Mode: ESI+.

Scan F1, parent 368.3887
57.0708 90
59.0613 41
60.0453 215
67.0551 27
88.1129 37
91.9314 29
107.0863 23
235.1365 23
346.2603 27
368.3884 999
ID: [M+H]+ of C24H49NO; probably N-docosylacetamide, CCCCCCCCCCCCCCCCCCCCCCNC(C)=O or a near isomer. Class: Carboxylic acids and derivatives. tR 12.1 min.
Peak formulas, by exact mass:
  368.3884: precursor
  107.0863: C8H11+
  88.1129: C5H14N+
  67.0551: C5H7+
  60.0453: C2H6NO+
  57.0708: C4H9+
Structure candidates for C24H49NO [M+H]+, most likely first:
  N-docosylacetamide, CCCCCCCCCCCCCCCCCCCCCCNC(C)=O, p=0.72
  something else, p=0.28

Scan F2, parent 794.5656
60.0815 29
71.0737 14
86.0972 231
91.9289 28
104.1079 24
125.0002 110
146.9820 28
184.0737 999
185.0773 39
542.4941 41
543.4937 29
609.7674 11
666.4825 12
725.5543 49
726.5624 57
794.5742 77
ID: Tentative composition C45H81NO8P+. tR 12.1 min.
Peak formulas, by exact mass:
  794.5742: precursor
  725.5543: C42H78O7P+ loss of C3H3NO
  542.4941: C36H64NO2+
  184.0737: C5H15NO4P+
  125.0002: C2H6O4P+
  86.0972: C5H12N+

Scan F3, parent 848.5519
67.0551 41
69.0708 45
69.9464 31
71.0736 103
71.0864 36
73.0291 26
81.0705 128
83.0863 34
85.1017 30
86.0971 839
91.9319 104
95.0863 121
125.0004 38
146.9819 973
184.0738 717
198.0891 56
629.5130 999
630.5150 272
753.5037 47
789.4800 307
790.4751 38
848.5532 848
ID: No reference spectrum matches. Formula: undetermined. Precursor loses C3H9N to 789.4800. Low-mass fragments fit 95.0863 C7H11+, 86.0971 C5H12N+, 81.0705 C6H9+. tR 12.2 min.

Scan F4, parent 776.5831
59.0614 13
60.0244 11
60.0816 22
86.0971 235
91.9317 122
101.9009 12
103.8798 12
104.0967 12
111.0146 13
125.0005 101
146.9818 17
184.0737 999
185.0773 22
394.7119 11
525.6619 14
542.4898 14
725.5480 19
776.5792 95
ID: Ion C42H83NO9P+, likely [M+H]+ of C42H82NO9P; structure open. Class: Glycerophospholipids. tR 12.1 min.
Peak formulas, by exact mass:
  776.5792: precursor
  184.0737: C5H15NO4P+
  125.0005: C2H6O4P+
  86.0971: C5H12N+

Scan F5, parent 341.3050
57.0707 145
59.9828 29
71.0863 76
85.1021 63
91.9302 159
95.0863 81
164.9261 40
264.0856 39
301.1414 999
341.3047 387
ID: Composition C21H41O3+; not identified further. Much of the strong signal is not assigned to this ion. tR 12.0 min.

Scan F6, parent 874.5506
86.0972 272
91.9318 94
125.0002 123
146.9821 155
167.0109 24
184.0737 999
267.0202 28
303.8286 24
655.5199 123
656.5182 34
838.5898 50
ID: Tentative composition C47H82NNaO10P+. This ion alone may not settle the call. tR 12.1 min.
Peak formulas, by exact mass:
  146.9821: C2H5NaO4P+
  86.0972: C5H12N+

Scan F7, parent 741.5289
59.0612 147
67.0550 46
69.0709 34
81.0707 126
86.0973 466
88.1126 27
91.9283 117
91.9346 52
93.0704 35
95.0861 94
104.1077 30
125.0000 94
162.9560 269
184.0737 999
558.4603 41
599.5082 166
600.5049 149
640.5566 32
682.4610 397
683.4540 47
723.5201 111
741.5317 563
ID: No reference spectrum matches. Formula: undetermined. Precursor loses H2O to 723.5201, C3H9N to 682.4610. Low-mass fragments fit 95.0861 C7H11+, 86.0973 C5H12N+, 81.0707 C6H9+, 59.0612 C2H7N2+. tR 12.1 min.

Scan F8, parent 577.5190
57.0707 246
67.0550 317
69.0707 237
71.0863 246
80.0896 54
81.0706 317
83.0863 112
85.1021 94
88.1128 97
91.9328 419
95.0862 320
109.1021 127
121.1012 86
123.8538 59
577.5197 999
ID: Composition C37H69O4+; not identified further. Class: Glycerolipids. tR 12.0 min.
Peak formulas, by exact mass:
  577.5197: precursor
  121.1012: C9H13+
  109.1021: C8H13+
  95.0862: C7H11+
  85.1021: C6H13+
  83.0863: C6H11+
  81.0706: C6H9+
  71.0863: C5H11+
  69.0707: C5H9+
  67.0550: C5H7+
  57.0707: C4H9+

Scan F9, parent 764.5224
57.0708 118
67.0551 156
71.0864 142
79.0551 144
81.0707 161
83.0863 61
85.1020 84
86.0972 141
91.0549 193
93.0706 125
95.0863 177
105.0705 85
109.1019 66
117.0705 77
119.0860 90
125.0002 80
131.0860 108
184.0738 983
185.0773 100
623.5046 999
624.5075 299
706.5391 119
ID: Composition C43H75NO8P+; not identified further. Class: Glycerophospholipids. tR 12.2 min.
Peak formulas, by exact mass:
  184.0738: C5H15NO4P+
  131.0860: C10H11+
  125.0002: C2H6O4P+
  119.0860: C9H11+
  117.0705: C9H9+
  109.1019: C8H13+
  105.0705: C8H9+
  95.0863: C7H11+
  93.0706: C7H9+
  91.0549: C7H7+
  86.0972: C5H12N+
  85.1020: C6H13+
  83.0863: C6H11+
  81.0707: C6H9+
  79.0551: C6H7+
  71.0864: C5H11+
  67.0551: C5H7+
  57.0708: C4H9+

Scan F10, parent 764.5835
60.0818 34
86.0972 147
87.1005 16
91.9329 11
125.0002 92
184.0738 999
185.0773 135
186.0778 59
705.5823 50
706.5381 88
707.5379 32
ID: Tentatively the lipid PC 33:0;O (C41H82NO9P, [M+H]+). A better scan would help confirm this. tR 12.2 min.
Peak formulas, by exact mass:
  706.5381: C38H77NO8P+ loss of C3H6O
  705.5823: C40H82O7P+ loss of CHNO2
  184.0738: C5H15NO4P+
  125.0002: C2H6O4P+
  86.0972: C5H12N+

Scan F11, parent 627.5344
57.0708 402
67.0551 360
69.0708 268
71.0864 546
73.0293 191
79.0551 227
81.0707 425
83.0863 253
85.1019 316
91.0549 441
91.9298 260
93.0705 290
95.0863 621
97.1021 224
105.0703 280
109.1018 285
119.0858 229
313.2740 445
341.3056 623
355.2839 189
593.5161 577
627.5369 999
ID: Tentative composition C41H71O4+. The call may need more than this one scan. tR 12.2 min.
Peak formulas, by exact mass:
  627.5369: precursor
  355.2839: C21H39O4+
  341.3056: C21H41O3+
  313.2740: C19H37O3+
  119.0858: C9H11+
  109.1018: C8H13+
  105.0703: C8H9+
  97.1021: C7H13+
  95.0863: C7H11+
  93.0705: C7H9+
  91.0549: C7H7+
  85.1019: C6H13+
  83.0863: C6H11+
  81.0707: C6H9+
  79.0551: C6H7+
  73.0293: C3H5O2+
  71.0864: C5H11+
  69.0708: C5H9+
  67.0551: C5H7+
  57.0708: C4H9+

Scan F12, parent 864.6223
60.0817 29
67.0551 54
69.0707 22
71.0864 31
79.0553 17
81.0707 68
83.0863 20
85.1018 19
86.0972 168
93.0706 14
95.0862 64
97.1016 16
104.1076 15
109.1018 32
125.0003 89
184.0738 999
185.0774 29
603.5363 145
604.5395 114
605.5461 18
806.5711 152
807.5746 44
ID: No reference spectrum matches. Formula: undetermined. Low-mass fragments fit 95.0862 C7H11+, 86.0972 C5H12N+, 81.0707 C6H9+, 67.0551 C5H7+. tR 12.3 min.

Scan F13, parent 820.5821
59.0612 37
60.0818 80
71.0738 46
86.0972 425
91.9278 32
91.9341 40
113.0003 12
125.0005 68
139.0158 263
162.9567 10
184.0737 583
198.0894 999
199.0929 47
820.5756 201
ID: Tentative composition C47H83NO8P+. A better scan would help confirm this. tR 12.1 min.
Peak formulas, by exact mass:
  198.0894: C6H17NO4P+
  184.0737: C5H15NO4P+
  139.0158: C3H8O4P+
  125.0005: C2H6O4P+
  86.0972: C5H12N+
  60.0818: C3H10N+

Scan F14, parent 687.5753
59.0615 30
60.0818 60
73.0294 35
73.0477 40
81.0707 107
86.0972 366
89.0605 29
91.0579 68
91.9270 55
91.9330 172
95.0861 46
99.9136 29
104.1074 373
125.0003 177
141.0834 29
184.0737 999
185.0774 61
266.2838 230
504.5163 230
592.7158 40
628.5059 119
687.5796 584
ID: Tentative composition C39H80N2O5P+. tR 12.2 min.
Peak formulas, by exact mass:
  687.5796: precursor
  628.5059: C36H71NO5P+ loss of C3H9N
  504.5163: C34H66NO+
  266.2838: C18H36N+
  184.0737: C5H15NO4P+
  125.0003: C2H6O4P+
  104.1074: C5H14NO+
  95.0861: C7H11+
  86.0972: C5H12N+
  81.0707: C6H9+
  60.0818: C3H10N+

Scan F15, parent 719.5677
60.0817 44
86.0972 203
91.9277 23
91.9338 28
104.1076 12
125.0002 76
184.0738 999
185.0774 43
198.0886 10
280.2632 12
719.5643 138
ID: Ion C39H80N2O7P+, likely [M+H]+ of C39H79N2O7P; structure open. tR 12.3 min.
Peak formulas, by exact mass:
  184.0738: C5H15NO4P+
  125.0002: C2H6O4P+
  86.0972: C5H12N+
  60.0817: C3H10N+

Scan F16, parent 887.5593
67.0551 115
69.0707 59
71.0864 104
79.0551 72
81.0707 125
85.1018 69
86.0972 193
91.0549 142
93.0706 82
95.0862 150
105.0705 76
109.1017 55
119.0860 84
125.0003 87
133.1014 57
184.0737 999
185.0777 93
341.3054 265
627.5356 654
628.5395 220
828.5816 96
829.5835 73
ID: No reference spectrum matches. Formula: undetermined. Low-mass fragments fit 119.0860 C9H11+, 109.1017 C8H13+, 105.0705 C8H9+, 95.0862 C7H11+, 93.0706 C7H9+, 91.0549 C7H7+, 86.0972 C5H12N+, 85.1018 C6H13+, 81.0707 C6H9+, 79.0551 C6H7+, 71.0864 C5H11+, 69.0707 C5H9+, 67.0551 C5H7+. tR 12.1 min.

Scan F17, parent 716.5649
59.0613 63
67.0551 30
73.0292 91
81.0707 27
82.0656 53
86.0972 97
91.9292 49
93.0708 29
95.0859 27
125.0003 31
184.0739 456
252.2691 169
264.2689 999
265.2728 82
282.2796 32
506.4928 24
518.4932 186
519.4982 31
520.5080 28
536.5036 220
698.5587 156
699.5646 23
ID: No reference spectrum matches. Formula: undetermined. Precursor loses H2O to 698.5587, C6H12O6 to 536.5036. Low-mass fragments fit 86.0972 C5H12N+, 82.0656 C5H8N+, 73.0292 C3H5O2+, 59.0613 C2H7N2+. tR 12.3 min.

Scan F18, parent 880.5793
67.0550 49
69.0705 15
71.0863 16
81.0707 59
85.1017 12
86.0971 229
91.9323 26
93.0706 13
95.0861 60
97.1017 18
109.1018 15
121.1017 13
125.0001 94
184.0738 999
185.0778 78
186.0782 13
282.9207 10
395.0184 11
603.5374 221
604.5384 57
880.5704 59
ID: Tentative composition C50H84NNaO8P+. This ion alone may not settle the call. tR 12.2 min.
Peak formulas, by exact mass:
  95.0861: C7H11+
  86.0971: C5H12N+
  81.0707: C6H9+
  67.0550: C5H7+

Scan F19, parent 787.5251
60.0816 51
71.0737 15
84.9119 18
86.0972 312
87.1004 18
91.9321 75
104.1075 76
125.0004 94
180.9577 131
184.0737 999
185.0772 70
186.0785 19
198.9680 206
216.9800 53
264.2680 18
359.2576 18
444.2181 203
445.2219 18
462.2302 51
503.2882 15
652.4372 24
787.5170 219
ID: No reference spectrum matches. Formula: undetermined. Low-mass fragments fit 104.1075 C5H14NO+, 86.0972 C5H12N+, 60.0816 C3H10N+. tR 12.2 min.

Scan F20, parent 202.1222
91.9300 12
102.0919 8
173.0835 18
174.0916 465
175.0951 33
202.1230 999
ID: [M+H]+ of C13H15NO; best candidate, uncertain: 6-ethoxy-2,4-dimethylquinoline, CCOc1ccc2nc(C)cc(C)c2c1. tR 12.3 min.
Peak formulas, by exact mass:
  202.1230: precursor
  174.0916: C11H12NO+ loss of C2H4
Structure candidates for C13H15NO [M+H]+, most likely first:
  6-ethoxy-2,4-dimethylquinoline, CCOc1ccc2nc(C)cc(C)c2c1, p=0.65
  something else, p=0.35

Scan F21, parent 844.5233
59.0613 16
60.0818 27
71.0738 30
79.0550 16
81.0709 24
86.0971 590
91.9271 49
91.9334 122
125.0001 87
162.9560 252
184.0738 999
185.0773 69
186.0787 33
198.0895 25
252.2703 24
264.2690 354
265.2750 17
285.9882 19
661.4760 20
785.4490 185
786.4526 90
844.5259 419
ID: Probably PC 38:6, C46H80NO8P, as [M+K]+. This ion alone may not settle the call. tR 12.1 min.
Peak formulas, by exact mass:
  844.5259: precursor
  785.4490: C43H71KO8P+ loss of C3H9N
  264.2690: C18H34N+
  162.9560: C2H5KO4P+
  86.0971: C5H12N+

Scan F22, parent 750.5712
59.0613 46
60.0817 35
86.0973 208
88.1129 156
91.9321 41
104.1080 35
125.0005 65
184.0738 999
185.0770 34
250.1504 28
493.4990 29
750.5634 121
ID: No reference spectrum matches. Formula: undetermined. Low-mass fragments fit 88.1129 C5H14N+, 86.0973 C5H12N+. tR 12.0 min.

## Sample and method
Source: Homo sapiens
MS platform: Q-Exactive
Preparation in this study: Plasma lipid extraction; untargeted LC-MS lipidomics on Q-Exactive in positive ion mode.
Method: positive mode LC-MS, Q-Exactive
Material: plasma
Clinical group: normal control
Title: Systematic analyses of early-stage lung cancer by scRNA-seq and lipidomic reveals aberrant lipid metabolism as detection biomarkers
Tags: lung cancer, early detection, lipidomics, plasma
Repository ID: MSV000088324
